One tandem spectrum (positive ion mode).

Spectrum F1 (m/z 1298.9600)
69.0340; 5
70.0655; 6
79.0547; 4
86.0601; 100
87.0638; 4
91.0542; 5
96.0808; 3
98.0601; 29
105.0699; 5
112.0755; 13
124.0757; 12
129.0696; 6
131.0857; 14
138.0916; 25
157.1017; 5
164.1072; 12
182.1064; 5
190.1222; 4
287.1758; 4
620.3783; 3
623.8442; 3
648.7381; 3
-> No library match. Formula: undetermined. Low-mass fragments fit 164.1072 C10H14NO+, 157.1017 C12H13+, 138.0916 C8H12NO+, 131.0857 C10H11+, 129.0696 C10H9+, 124.0757 C7H10NO+, 112.0755 C6H10NO+, 105.0699 C8H9+, 98.0601 C5H8NO+, 91.0542 C7H7+, 86.0601 C4H8NO+, 70.0655 C4H8N+. RT = 275 s

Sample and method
Acquired on: Q Exactive
Sample: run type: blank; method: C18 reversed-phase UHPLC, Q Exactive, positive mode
Dataset: EMP 500 Metabolomics
Keywords: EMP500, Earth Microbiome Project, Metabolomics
